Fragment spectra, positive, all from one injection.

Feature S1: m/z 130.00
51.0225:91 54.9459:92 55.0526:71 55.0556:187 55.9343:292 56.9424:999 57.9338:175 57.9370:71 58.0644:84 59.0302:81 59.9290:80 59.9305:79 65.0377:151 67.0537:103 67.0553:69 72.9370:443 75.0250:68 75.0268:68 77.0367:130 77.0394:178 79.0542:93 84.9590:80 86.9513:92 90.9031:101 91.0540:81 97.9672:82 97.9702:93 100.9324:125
Not annotated. RT 16.8 min.

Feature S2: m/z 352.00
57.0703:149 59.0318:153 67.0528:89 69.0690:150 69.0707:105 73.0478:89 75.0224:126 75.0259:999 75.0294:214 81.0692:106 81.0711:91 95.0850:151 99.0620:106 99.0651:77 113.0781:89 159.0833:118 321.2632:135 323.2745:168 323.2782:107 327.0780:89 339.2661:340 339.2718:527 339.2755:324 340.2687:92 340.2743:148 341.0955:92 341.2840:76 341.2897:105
Low-mass fragments fit 57.0703 C4H9+. RT 16.8 min.

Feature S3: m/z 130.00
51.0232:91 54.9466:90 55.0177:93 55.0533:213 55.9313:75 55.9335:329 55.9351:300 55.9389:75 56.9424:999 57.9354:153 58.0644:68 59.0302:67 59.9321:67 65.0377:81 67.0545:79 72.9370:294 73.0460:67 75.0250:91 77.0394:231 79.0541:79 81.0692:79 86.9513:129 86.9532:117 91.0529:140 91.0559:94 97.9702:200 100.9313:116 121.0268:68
Unknown. RT 16.8 min.

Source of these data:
Sample metadata: method: in-house method, reversed-phase LC-HRMS; run type: blank
